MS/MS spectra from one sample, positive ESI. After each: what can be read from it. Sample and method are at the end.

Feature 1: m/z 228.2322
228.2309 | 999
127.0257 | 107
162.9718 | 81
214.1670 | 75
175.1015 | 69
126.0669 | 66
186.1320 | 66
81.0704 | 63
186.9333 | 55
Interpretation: Tentative composition C14H30NO+. Eluted at 7.2 min.

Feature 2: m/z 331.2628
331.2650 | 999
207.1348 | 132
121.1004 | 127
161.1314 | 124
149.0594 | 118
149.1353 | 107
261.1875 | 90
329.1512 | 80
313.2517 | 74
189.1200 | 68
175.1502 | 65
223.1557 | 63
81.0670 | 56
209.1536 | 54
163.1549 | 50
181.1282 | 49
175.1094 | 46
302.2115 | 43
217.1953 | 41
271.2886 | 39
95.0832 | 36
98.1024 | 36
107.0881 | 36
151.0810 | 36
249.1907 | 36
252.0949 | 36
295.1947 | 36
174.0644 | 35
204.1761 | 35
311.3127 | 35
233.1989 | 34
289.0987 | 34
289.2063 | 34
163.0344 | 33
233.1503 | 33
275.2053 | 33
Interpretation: Mass differences fit H2O to 313.2517. By mass alone: 161.1314 C12H17+, 121.1004 C9H13+. Eluted at 7.2 min.

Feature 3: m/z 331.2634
331.2633 | 999 <precursor>
149.0593 | 655 <C9H9O2+ loss of C13H26>
161.1307 | 164
203.1796 | 136 <C15H23+ loss of C7H12O2>
119.0851 | 133 <C9H11+>
289.2096 | 125
107.0867 | 119
329.1522 | 109
133.1009 | 99 <C10H13+ loss of C12H22O2>
312.2790 | 85
123.1182 | 83
131.0850 | 81 <C10H11+>
173.1354 | 81
176.1571 | 79
207.1202 | 71
289.9695 | 69
229.1673 | 67
187.1520 | 63
235.1743 | 63
261.1875 | 63
105.0321 | 59
297.2790 | 59
81.0714 | 57
135.0900 | 57
221.1669 | 57
329.2211 | 57
95.0780 | 53
162.0790 | 51
169.1051 | 51
189.1646 | 51
261.1127 | 51
278.7141 | 51
137.1363 | 49
204.0741 | 49
247.1791 | 49
204.1916 | 44
Interpretation: Ion C22H35O2+, likely [M+H]+ of C22H34O2; structure open. (p = 0.71). Eluted at 7.2 min.
Candidates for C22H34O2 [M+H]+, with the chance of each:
- 0.14 16-Kauren-19-ol acetate, C=C1CC23CCC4C(C)(COC(C)=O)CCCC4(C)C2CCC1C3
- 0.06 C=CC(C)=CCC1C(=C)CCC2C(C)(COC(C)=O)CCCC12C
- 0.80 none of these

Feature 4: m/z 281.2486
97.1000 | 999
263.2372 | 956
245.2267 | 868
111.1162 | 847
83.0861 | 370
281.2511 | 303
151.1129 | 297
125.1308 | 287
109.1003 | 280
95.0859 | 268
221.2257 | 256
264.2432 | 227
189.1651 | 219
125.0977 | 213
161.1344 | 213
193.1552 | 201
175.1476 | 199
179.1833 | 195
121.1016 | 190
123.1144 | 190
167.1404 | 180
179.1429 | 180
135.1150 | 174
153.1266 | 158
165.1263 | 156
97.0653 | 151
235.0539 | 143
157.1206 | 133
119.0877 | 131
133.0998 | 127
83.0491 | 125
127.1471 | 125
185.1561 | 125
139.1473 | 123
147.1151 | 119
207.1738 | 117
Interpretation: Tentative composition C18H33O2+. A better scan would help confirm this. Eluted at 7.2 min.

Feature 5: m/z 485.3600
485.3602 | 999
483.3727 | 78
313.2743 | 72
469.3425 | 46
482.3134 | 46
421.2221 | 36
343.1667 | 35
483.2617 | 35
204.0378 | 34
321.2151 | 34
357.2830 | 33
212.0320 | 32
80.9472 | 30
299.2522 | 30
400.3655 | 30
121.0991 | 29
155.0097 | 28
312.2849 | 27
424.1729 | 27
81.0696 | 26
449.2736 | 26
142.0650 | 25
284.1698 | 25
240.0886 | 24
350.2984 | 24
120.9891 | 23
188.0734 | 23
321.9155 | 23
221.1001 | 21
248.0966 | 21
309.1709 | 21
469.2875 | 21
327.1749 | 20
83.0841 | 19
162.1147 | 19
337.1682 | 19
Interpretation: Composition C29H50NaO4+; not identified further. Another ion of the same compound would help confirm this. Eluted at 7.3 min.

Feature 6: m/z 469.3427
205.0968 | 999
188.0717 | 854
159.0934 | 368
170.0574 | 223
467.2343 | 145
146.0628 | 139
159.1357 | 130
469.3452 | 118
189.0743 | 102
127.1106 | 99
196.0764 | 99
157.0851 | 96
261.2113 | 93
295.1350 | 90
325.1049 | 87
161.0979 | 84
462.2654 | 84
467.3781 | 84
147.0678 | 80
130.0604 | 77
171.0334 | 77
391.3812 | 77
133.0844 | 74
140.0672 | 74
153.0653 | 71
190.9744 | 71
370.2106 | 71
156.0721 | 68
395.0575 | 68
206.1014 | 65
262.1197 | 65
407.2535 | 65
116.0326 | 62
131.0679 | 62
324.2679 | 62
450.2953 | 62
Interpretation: Likely the lipid FA 18:1 amide of tryptophan (C29H44N2O3, [M+H]+). Eluted at 7.3 min.

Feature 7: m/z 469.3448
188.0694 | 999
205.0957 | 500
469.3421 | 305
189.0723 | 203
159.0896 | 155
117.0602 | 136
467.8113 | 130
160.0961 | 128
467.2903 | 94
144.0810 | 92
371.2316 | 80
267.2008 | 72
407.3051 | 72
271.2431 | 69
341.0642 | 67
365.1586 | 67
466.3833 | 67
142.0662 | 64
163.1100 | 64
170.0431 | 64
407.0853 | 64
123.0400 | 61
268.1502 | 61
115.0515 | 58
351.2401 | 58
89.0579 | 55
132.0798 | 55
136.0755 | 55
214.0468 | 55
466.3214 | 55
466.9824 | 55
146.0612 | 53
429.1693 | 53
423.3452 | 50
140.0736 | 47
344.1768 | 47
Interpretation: By mass alone: 160.0961 C7H14NO3+, 136.0755 C8H10NO+, 132.0798 C9H10N+. Eluted at 7.3 min.

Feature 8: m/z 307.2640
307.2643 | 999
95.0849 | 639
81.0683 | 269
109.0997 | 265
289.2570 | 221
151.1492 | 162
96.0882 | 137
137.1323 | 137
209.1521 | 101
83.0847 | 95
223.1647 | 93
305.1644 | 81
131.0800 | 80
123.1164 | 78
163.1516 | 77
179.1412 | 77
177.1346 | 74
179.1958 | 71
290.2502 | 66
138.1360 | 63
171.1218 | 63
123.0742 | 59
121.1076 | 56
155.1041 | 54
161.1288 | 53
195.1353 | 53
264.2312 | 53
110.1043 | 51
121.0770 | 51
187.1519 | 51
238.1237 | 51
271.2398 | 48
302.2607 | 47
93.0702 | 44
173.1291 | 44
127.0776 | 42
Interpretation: By mass alone: 137.1323 C10H17+, 123.1164 C9H15+, 95.0849 C7H11+, 93.0702 C7H9+, 83.0847 C6H11+. Eluted at 7.3 min.

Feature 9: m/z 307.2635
307.2635 | 999 <precursor>
81.0696 | 482 <C6H9+>
95.0848 | 327 <C7H11+>
123.1173 | 248 <C9H15+ loss of C11H20O2>
109.1001 | 162 <C8H13+ loss of C12H22O2>
151.1476 | 161 <C11H19+ loss of C9H16O2>
121.0999 | 124 <C9H13+ loss of C11H22O2>
209.1524 | 114 <C13H21O2+ loss of C7H14>
137.1321 | 110 <C10H17+ loss of C10H18O2>
289.2574 | 103
237.1845 | 101 <C15H25O2+ loss of C5H10>
195.1386 | 96
271.2469 | 89
135.1177 | 83
83.0844 | 79 <C6H11+>
133.0995 | 79
305.1691 | 77
137.0987 | 72
96.0900 | 69
165.1626 | 69 <C12H21+ loss of C8H14O2>
181.1189 | 69
97.1014 | 65 <C7H13+>
207.1766 | 59
223.1756 | 59
205.1639 | 55
111.1145 | 43
141.0657 | 36
167.1478 | 36
193.1575 | 36 <C13H21O+ loss of C7H14O>
252.1900 | 36
291.2574 | 36
161.1284 | 35
248.0430 | 34
173.1238 | 33
206.8973 | 33
239.1831 | 33
Interpretation: Ion C20H35O2+, likely [M+H]+ of C20H34O2; structure open. (p = 0.79). Eluted at 7.4 min.

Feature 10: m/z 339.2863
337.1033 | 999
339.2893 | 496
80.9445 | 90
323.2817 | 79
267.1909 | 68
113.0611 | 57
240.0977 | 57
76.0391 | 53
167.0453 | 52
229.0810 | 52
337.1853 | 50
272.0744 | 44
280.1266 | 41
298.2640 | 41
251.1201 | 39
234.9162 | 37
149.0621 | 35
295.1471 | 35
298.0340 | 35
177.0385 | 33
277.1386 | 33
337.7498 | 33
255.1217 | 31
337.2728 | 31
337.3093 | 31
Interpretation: Tentative composition C19H40NaO3+. Another ion of the same compound would help confirm this. Much of the strong signal is not assigned to this ion. Eluted at 7.4 min.

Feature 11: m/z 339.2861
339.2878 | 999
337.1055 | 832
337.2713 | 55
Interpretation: Tentative composition C19H40NaO3+. Another ion of the same compound would help confirm this. Eluted at 7.4 min.

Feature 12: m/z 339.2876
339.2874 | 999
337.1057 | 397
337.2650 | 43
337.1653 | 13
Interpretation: Tentative composition C19H40NaO3+. Another ion of the same compound would help confirm this. Eluted at 7.4 min.

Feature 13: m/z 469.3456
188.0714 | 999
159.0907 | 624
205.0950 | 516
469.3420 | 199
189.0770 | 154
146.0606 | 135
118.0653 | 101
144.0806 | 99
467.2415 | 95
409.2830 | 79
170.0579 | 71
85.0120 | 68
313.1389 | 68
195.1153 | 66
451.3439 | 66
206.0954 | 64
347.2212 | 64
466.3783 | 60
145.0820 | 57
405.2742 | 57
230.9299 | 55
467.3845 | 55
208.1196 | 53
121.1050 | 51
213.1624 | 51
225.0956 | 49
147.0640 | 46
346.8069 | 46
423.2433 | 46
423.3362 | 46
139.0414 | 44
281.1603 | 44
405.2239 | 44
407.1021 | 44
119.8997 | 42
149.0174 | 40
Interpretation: By mass alone: 159.0907 C10H11N2+, 144.0806 C10H10N+, 118.0653 C8H8N+. Commonly read as 159.0907 (tryptophan immonium), though other structures fit. Eluted at 7.4 min.

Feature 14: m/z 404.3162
120.0799 | 999 <C8H10N+>
166.0847 | 534 <C9H12NO2+>
404.3137 | 218 <precursor>
167.0873 | 128
402.3442 | 128
402.2567 | 100
121.0702 | 88
135.0029 | 74
261.1163 | 71
207.1373 | 66 <C13H19O2+ loss of C12H23NO>
339.2833 | 64
109.1026 | 59
321.2025 | 59
232.1080 | 57
195.1233 | 55
95.0738 | 52
105.0679 | 52
109.0795 | 52
301.2158 | 50 <C20H29O2+ loss of C5H13NO>
402.2923 | 50
386.3029 | 45 <C25H40NO2+ loss of H2O>
388.3076 | 45
319.1604 | 43
345.2403 | 43 <C22H33O3+ loss of C3H9N>
120.0401 | 40
103.0532 | 38
181.9545 | 38
Interpretation: Likely Phe-C16:0, CCCCCCCCCCCCCCCC(=O)NC(Cc1ccccc1)C(=O)O or a close isomer (C25H41NO3, [M+H]+). Class: Carboxylic acids and derivatives. (p = 0.74). Eluted at 7.4 min.
Candidates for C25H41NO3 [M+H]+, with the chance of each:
- 0.45 Phe-C16:0, CCCCCCCCCCCCCCCC(=O)NC(Cc1ccccc1)C(=O)O
- 0.55 none of these

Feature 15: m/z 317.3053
93.0536 | 999 <C3H9O3+>
75.0438 | 713 <C3H7O2+>
149.0601 | 167
113.1332 | 87
99.1162 | 67 <C7H15+>
90.9119 | 63
169.1971 | 63
282.9443 | 63
97.0959 | 61
157.1020 | 61
141.1577 | 57
81.0640 | 55
85.0636 | 45 <C5H9O+>
167.1757 | 41
224.8844 | 39
215.0861 | 37
301.2823 | 37
315.1946 | 35
83.0849 | 34
Interpretation: Ion C19H41O3+, likely [M+H]+ of C19H40O3; structure open. A better scan would help confirm this. (p = 0.76). Eluted at 7.4 min.

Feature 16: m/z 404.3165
166.0851 | 999 <C9H12NO2+>
120.0805 | 671 <C8H10N+>
404.3181 | 136 <precursor>
167.0931 | 105 <C9H13NO2+•>
83.0843 | 61 <C6H11+>
85.1009 | 46 <C6H13+>
103.0539 | 46 <C8H7+>
358.3095 | 45 <C24H40NO+ loss of CH2O2>
120.0461 | 36
Interpretation: Tentatively Phe-C16:0, CCCCCCCCCCCCCCCC(=O)NC(Cc1ccccc1)C(=O)O or a related isomer (C25H41NO3, [M+H]+). Class: Carboxylic acids and derivatives. (p = 0.58). Eluted at 7.4 min.
Candidates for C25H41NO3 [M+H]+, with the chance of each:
- 0.58 Phe-C16:0, CCCCCCCCCCCCCCCC(=O)NC(Cc1ccccc1)C(=O)O
- 0.13 PABA-C18:0, CCCCCCCCCCCCCCCCCC(=O)Nc1ccc(C(=O)O)cc1
- 0.29 none of these

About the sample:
Source: Homo sapiens
Instrument: impact
Preparation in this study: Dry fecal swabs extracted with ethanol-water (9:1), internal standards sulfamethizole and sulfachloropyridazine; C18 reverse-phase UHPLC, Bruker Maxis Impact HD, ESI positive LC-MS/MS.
This injection: method: C18 reverse phase, ESI positive, Maxis Impact HD; extract: ethanol-water (9:1); material: feces; clinical group: healthy; time: day 12
Project: Malawi Legume Study
Repository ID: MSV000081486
